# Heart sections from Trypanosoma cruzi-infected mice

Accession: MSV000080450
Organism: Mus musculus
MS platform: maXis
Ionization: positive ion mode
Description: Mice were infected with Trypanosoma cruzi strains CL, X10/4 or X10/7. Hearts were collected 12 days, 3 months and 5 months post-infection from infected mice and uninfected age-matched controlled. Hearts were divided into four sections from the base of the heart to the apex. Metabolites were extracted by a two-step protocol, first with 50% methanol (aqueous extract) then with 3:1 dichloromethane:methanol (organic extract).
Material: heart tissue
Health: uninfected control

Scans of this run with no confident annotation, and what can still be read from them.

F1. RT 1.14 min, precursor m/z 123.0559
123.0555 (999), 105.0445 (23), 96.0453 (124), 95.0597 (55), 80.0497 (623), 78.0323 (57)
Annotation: Likely Nicotinamide, NC(=O)c1cccnc1 (C6H6N2O, [M+H]+). Class: Pyridines and derivatives. Estimated probability 0.89.
Candidates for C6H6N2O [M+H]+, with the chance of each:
- Nicotinamide, NC(=O)c1cccnc1, p=0.89
- something else, p=0.11
Peaks:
- 80.0497 C5H6N+ (HNCO lost)
- 95.0597 C5H7N2+ (CO lost)
- 96.0453 C5H6NO+ (HCN lost)
- 123.0555 C6H7N2O+ precursor

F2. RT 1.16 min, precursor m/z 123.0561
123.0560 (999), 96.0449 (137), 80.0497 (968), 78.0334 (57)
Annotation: Likely Nicotinamide, NC(=O)c1cccnc1 (C6H6N2O, [M+H]+). Class: Pyridines and derivatives. Estimated probability 0.90.
Candidates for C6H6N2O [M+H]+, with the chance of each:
- Nicotinamide, NC(=O)c1cccnc1, p=0.90
- something else, p=0.10
Peaks:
- 78.0334 C5H4N+ (CH3NO lost)
- 80.0497 C5H6N+ (HNCO lost)
- 96.0449 C5H6NO+ (HCN lost)
- 123.0560 C6H7N2O+ precursor

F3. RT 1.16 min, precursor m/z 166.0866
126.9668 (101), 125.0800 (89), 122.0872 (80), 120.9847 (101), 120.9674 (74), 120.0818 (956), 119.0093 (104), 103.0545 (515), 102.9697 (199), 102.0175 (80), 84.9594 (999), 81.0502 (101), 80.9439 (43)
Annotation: The ion is C9H12NO2+. A better scan would help confirm this. Much of the strong signal is not assigned to this ion.

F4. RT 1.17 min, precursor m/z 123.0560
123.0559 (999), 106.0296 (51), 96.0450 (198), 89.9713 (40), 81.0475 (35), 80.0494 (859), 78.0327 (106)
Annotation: Likely Nicotinamide, NC(=O)c1cccnc1 (C6H6N2O, [M+H]+). Class: Pyridines and derivatives. Estimated probability 0.89.
Candidates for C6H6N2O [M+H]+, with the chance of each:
- Nicotinamide, NC(=O)c1cccnc1, p=0.89
- something else, p=0.11
Peaks:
- 78.0327 C5H4N+ (CH3NO lost)
- 80.0494 C5H6N+ (HNCO lost)
- 96.0450 C5H6NO+ (HCN lost)
- 106.0296 C6H4NO+ (NH3 lost)
- 123.0559 C6H7N2O+ precursor

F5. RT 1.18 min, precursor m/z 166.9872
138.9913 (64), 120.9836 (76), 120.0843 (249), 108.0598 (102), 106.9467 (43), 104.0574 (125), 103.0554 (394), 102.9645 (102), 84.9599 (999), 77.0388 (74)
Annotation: Reads as inorganic or metal-containing ion. A better scan would help confirm this. Estimated probability 0.78.

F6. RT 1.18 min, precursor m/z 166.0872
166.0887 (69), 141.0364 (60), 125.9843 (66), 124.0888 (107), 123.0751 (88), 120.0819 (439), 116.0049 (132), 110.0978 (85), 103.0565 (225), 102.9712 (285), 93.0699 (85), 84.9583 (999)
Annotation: The ion is C9H12NO2+. Much of the strong signal is not assigned to this ion.

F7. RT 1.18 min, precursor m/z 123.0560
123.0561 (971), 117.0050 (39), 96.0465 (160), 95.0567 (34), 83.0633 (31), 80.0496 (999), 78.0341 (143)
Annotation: Likely Nicotinamide, NC(=O)c1cccnc1 (C6H6N2O, [M+H]+). Class: Pyridines and derivatives. Estimated probability 0.89.
Candidates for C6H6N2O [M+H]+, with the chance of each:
- Nicotinamide, NC(=O)c1cccnc1, p=0.89
- something else, p=0.11
Peaks:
- 78.0341 C5H4N+ (CH3NO lost)
- 80.0496 C5H6N+ (HNCO lost)
- 123.0561 C6H7N2O+ precursor

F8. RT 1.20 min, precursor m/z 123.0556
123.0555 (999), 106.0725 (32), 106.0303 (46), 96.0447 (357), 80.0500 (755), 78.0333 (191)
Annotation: Likely Nicotinamide, NC(=O)c1cccnc1 (C6H6N2O, [M+H]+). Class: Pyridines and derivatives. Estimated probability 0.90.
Candidates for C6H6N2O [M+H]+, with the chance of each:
- Nicotinamide, NC(=O)c1cccnc1, p=0.90
- something else, p=0.10
Peaks:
- 78.0333 C5H4N+ (CH3NO lost)
- 80.0500 C5H6N+ (HNCO lost)
- 96.0447 C5H6NO+ (HCN lost)
- 106.0303 C6H4NO+ (NH3 lost)
- 123.0555 C6H7N2O+ precursor

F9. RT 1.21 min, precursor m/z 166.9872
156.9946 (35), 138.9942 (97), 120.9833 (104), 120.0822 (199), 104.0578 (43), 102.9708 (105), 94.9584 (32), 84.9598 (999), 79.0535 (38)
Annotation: Reads as inorganic or metal-containing ion. Estimated probability 0.80.

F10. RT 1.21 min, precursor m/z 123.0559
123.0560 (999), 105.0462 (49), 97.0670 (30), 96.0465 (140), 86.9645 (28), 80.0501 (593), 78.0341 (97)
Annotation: Likely Nicotinamide, NC(=O)c1cccnc1 (C6H6N2O, [M+H]+). Class: Pyridines and derivatives. Estimated probability 0.89.
Candidates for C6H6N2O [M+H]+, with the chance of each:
- Nicotinamide, NC(=O)c1cccnc1, p=0.89
- something else, p=0.11
Peaks:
- 78.0341 C5H4N+ (CH3NO lost)
- 80.0501 C5H6N+ (HNCO lost)
- 105.0462 C6H5N2+ (H2O lost)
- 123.0560 C6H7N2O+ precursor

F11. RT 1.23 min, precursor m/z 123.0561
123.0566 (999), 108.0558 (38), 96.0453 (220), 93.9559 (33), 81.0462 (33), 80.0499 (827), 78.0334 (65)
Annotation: Likely Nicotinamide, NC(=O)c1cccnc1 (C6H6N2O, [M+H]+). Class: Pyridines and derivatives. Estimated probability 0.89.
Candidates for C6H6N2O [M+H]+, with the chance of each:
- Nicotinamide, NC(=O)c1cccnc1, p=0.89
- something else, p=0.11
Peaks:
- 78.0334 C5H4N+ (CH3NO lost)
- 80.0499 C5H6N+ (HNCO lost)
- 96.0453 C5H6NO+ (HCN lost)
- 123.0566 C6H7N2O+ precursor

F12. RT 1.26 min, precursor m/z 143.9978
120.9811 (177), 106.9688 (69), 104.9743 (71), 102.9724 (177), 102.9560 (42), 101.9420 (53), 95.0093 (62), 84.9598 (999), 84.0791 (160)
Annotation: Reads as inorganic or metal-containing ion. A better scan would help confirm this. Estimated probability 0.56.

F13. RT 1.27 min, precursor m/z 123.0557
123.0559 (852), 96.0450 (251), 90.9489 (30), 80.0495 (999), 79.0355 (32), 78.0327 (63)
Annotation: Likely Nicotinamide, NC(=O)c1cccnc1 (C6H6N2O, [M+H]+). Class: Pyridines and derivatives. Estimated probability 0.90.
Candidates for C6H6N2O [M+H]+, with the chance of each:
- Nicotinamide, NC(=O)c1cccnc1, p=0.90
- something else, p=0.10
Peaks:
- 78.0327 C5H4N+ (CH3NO lost)
- 80.0495 C5H6N+ (HNCO lost)
- 96.0450 C5H6NO+ (HCN lost)
- 123.0559 C6H7N2O+ precursor

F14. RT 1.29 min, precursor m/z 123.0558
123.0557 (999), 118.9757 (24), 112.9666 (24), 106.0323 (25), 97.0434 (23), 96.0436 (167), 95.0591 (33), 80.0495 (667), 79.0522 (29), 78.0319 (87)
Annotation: Likely Nicotinamide, NC(=O)c1cccnc1 (C6H6N2O, [M+H]+). Class: Pyridines and derivatives. A better scan would help confirm this. Estimated probability 0.83.
Candidates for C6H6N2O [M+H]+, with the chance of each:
- Nicotinamide, NC(=O)c1cccnc1, p=0.83
- something else, p=0.17
Peaks:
- 80.0495 C5H6N+ (HNCO lost)
- 95.0591 C5H7N2+ (CO lost)
- 96.0436 C5H6NO+ (HCN lost)
- 123.0557 C6H7N2O+ precursor

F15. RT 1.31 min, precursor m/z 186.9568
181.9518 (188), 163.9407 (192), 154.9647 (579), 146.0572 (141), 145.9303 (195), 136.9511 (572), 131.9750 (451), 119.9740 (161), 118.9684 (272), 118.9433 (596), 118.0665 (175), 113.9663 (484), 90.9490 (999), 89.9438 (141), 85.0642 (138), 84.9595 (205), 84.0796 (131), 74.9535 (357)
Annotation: Reads as inorganic or metal-containing ion. Estimated probability 0.80.
